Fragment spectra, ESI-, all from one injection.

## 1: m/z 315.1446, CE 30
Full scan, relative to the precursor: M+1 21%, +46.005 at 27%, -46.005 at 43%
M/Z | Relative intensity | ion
59.0139 | 1000 | C2H3O2-
87.0090 | 427 | C3H3O3-
99.0460 | 179 | C5H7O2-
255.1947 | 147 | 
297.2424 | 149 | 
315.1440 | 202 | C15H23O7- precursor
Result: Ion formula probably C15H23O7-. Estimated probability 0.57. Retention 953 s.

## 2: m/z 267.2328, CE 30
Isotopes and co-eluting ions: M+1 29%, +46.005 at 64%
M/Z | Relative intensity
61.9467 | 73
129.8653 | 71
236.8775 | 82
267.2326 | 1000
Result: Ion formula probably C17H31O2-. Another ion of the same compound would help confirm this. Retention 953 s.

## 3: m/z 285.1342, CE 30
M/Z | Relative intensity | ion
59.0138 | 1000 | C2H3O2-
87.0089 | 302 | C3H3O3-
142.8936 | 196 | 
150.0410 | 177 | 
285.1334 | 291 | C14H21O6- precursor
Result: Likely formula C14H22O6 ([M-H]-, ion C14H21O6-). Estimated probability 0.72. The spectrum may be mixed. Retention 953 s.

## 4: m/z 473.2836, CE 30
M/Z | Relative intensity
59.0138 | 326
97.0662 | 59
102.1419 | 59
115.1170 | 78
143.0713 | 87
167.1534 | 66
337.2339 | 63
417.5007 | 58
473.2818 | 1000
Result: Formula: undetermined. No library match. The spectrum may be mixed. Retention 954 s.

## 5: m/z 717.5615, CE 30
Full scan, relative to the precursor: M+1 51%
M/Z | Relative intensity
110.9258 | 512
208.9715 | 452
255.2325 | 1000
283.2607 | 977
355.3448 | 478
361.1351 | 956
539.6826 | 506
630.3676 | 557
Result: Ion formula C40H79NO7P-; adduct and structure open. What was isolated is the M+1 isotope of that ion. Retention 954 s.

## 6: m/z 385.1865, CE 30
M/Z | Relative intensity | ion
57.8971 | 394 | 
59.0139 | 1000 | C2H3O2-
113.0607 | 405 | C6H9O2-
150.0881 | 357 | 
373.3592 | 347 | 
Result: Ion formula C19H29O8-; adduct and structure open. A better scan would help confirm this. Estimated probability 0.90. The spectrum may be mixed. Retention 954 s.

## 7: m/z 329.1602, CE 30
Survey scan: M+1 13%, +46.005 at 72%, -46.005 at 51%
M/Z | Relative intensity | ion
57.0344 | 171 | C3H5O-
59.0138 | 1000 | C2H3O2-
87.0085 | 270 | C3H3O3-
329.1624 | 557 | C16H25O7- precursor
Result: Ion formula probably C16H25O7-. Estimated probability 0.68. Retention 954 s.

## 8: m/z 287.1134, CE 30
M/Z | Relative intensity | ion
59.0138 | 1000 | C2H3O2-
99.0452 | 44 | C5H7O2-
185.9640 | 64 | 
203.9735 | 98 | 
227.9741 | 124 | 
228.9807 | 56 | 
287.1150 | 74 | C13H19O7- precursor
Result: Ion formula probably C13H19O7-. Estimated probability 0.56. The spectrum may be mixed. Retention 955 s.

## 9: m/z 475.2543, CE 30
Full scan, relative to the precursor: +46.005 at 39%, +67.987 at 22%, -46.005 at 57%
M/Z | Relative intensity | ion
59.0137 | 1000 | C2H3O2-
71.0135 | 193 | C3H3O2-
87.0087 | 364 | C3H3O3-
119.9497 | 210 | 
Result: Ion formula probably C23H39O10-. Estimated probability 0.54. Retention 955 s.

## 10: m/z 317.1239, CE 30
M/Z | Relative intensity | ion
57.0348 | 336 | C3H5O-
59.0138 | 1000 | C2H3O2-
87.0087 | 282 | C3H3O3-
99.0453 | 394 | C5H7O2-
113.0611 | 212 | C6H9O2-
Result: Ion formula probably C14H21O8-. Estimated probability 0.57. The spectrum may be mixed. Retention 955 s.

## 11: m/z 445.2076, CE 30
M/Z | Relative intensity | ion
57.0346 | 223 | C3H5O-
59.0138 | 1000 | C2H3O2-
69.9699 | 153 | 
87.0088 | 182 | C3H3O3-
97.0662 | 267 | C6H9O-
Result: Ion formula probably C21H33O10-. Estimated probability 0.51. The spectrum may be mixed. Retention 955 s.

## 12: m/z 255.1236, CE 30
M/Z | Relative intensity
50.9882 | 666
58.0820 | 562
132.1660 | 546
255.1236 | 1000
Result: Ion formula probably C13H19O5-. A better scan would help confirm this. The spectrum may be mixed. Retention 955 s.

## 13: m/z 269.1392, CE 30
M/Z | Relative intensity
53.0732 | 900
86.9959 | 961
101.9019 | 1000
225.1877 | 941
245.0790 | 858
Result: Ion formula probably C14H21O5-. A better scan would help confirm this. The spectrum may be mixed. Retention 955 s.

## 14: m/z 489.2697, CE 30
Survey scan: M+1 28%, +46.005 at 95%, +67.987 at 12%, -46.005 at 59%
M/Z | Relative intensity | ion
59.0139 | 1000 | C2H3O2-
87.0089 | 461 | C3H3O3-
291.0670 | 337 | 
363.4063 | 391 | 
Result: Ion formula probably C24H41O10-. A better scan would help confirm this. Estimated probability 0.85. Retention 955 s.

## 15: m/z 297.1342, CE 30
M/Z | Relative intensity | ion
85.9030 | 913 | 
87.0097 | 1000 | C3H3O3-
Result: Ion formula probably C15H21O6-. Another ion of the same compound would help confirm this. Estimated probability 0.61. The spectrum may be mixed. Retention 955 s.

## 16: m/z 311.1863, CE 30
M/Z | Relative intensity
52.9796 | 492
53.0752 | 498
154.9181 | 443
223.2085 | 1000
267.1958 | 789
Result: Ion formula probably C17H27O5-. A better scan would help confirm this. The spectrum may be mixed. Retention 955 s.

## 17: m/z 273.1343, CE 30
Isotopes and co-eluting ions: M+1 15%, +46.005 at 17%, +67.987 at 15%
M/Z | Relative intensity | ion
55.9295 | 163 | 
59.0105 | 175 | 
59.0137 | 883 | C2H3O2-
87.0087 | 275 | C3H3O3-
125.0969 | 161 | C8H13O-
213.0779 | 674 | 
273.1351 | 1000 | C13H21O6- precursor
Result: Ion formula C13H21O6-; adduct and structure open. A better scan would help confirm this. Estimated probability 0.97. Retention 956 s.

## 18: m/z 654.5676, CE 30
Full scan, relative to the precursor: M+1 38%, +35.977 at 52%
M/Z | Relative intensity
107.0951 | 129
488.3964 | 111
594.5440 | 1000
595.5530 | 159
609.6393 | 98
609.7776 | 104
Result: Ion formula probably C39H76NO6-. Retention 956 s.

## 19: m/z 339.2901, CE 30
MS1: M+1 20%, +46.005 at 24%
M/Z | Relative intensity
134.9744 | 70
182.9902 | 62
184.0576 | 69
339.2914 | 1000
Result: Ion formula probably C21H39O3-. Retention 956 s.

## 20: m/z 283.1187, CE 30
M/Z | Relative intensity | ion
57.0347 | 899 | C3H5O-
83.0502 | 1000 | C5H7O-
239.1654 | 872 | 
283.1188 | 911 | C14H19O6- precursor
Result: Ion formula C14H19O6-; adduct and structure open. A better scan would help confirm this. Estimated probability 0.96. The spectrum may be mixed. Retention 956 s.

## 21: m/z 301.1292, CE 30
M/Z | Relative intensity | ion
59.0138 | 1000 | C2H3O2-
79.0724 | 159 | 
84.9084 | 153 | 
87.0087 | 160 | C3H3O3-
120.0894 | 198 | 
121.0298 | 273 | C7H5O2-
138.0650 | 192 | 
Result: Ion formula probably C14H21O7-. Estimated probability 0.68. The spectrum may be mixed. Retention 956 s.

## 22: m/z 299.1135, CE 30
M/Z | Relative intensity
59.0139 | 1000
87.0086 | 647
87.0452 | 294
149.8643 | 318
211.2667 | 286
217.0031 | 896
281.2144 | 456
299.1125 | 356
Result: Ion formula probably C14H19O7-. A better scan would help confirm this. The spectrum may be mixed. Retention 956 s.

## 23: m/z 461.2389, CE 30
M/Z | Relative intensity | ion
59.0138 | 1000 | C2H3O2-
87.0086 | 201 | C3H3O3-
97.0659 | 210 | C6H9O-
113.0605 | 268 | C6H9O2-
149.0889 | 154 | 
316.3331 | 159 | 
350.9468 | 173 | 
359.4211 | 144 | 
Result: Ion formula probably C22H37O10-. Estimated probability 0.68. The spectrum may be mixed. Retention 956 s.

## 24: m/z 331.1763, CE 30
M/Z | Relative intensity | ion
59.0138 | 1000 | C2H3O2-
87.0087 | 114 | C3H3O3-
110.0631 | 66 | 
253.1096 | 74 | 
331.1794 | 109 | C16H27O7- precursor
Result: Ion formula C16H27O7-; adduct and structure open. A better scan would help confirm this. Estimated probability 0.96. The spectrum may be mixed. Retention 956 s.

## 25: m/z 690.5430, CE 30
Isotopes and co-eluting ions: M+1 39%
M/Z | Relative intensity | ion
241.2174 | 1000 | C15H29O2-
261.8383 | 127 | 
357.7768 | 122 | 
398.2146 | 122 | 
432.3200 | 132 | 
466.3350 | 167 | 
684.2767 | 154 | 
Result: A weak lead: PC O-30:0, C38H78NO7P, [M-H]-. Estimated probability 0.60. Retention 956 s.

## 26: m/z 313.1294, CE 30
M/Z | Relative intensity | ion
59.0139 | 1000 | C2H3O2-
87.0087 | 249 | C3H3O3-
91.0223 | 576 | 
99.1357 | 184 | 
209.9968 | 215 | 
313.1275 | 253 | C15H21O7- precursor
Result: Ion formula probably C15H21O7-. Another ion of the same compound would help confirm this. Estimated probability 0.80. The spectrum may be mixed. Retention 956 s.

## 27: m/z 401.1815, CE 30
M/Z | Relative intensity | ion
57.0343 | 165 | C3H5O-
59.0137 | 1000 | C2H3O2-
59.0571 | 158 | 
119.0863 | 149 | C9H11-
Result: Ion formula probably C19H29O9-. Estimated probability 0.82. The spectrum may be mixed. Retention 956 s.

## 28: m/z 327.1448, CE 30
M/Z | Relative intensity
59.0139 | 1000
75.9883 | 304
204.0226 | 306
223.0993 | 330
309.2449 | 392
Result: Ion formula probably C16H23O7-. A better scan would help confirm this. The spectrum may be mixed. Retention 957 s.

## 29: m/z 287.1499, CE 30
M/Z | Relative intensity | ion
59.0138 | 1000 | C2H3O2-
203.9736 | 101 | 
227.9732 | 147 | 
Result: Ion formula probably C14H23O6-. Estimated probability 0.57. The spectrum may be mixed. Retention 957 s.

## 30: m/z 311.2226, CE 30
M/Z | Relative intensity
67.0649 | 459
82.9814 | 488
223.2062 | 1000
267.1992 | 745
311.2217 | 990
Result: Ion formula probably C18H31O4-. The spectrum may be mixed. Retention 957 s.

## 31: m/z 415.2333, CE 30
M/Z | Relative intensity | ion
59.0137 | 1000 | C2H3O2-
87.0089 | 428 | C3H3O3-
112.0003 | 178 | 
406.2218 | 177 | 
415.2357 | 167 | C21H35O8- precursor
Result: Likely formula C20H34O6 ([M+HCOO]-, ion C21H35O8-). Estimated probability 0.72. The spectrum may be mixed. Retention 958 s.
Chance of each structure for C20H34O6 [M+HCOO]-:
  Platenolide II, CCC1CC(C)C(O)C=CC=CCC(C)OC(=O)CC(O)C(OC)C1O: 0.30
  not listed: 0.70

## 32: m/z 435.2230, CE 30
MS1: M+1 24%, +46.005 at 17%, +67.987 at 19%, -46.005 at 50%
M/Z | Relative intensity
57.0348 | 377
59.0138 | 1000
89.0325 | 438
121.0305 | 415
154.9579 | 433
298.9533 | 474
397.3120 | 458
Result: Ion formula probably C20H35O10-. A better scan would help confirm this. Some main peaks are unassigned, so the spectrum may be mixed. Retention 958 s.

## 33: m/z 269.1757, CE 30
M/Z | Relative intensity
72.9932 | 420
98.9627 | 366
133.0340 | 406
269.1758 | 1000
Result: Ion formula probably C15H25O4-. The spectrum may be mixed. Retention 958 s.

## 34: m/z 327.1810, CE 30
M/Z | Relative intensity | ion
59.0139 | 1000 | C2H3O2-
113.0610 | 346 | C6H9O2-
Result: Ion formula probably C17H27O6-. Estimated probability 0.75. The spectrum may be mixed. Retention 958 s.

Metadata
Organism or sample type: Caenorhabditis elegans
Mass spectrometer: Thermo Orbitrap ID-X Tribrid
This injection: genotype: osm-8(dr170) mutant; method: negative mode lipidomics, C18; time: day 1 adult; medium: NGM plates with OP50, 51 mM NaCl; material: whole worms (day 1 adults); chromatography: Reversed phase; Thermo Accucore Vanquish C18+ UHPLC (100 x 2.1mm, 1.5um)
Study: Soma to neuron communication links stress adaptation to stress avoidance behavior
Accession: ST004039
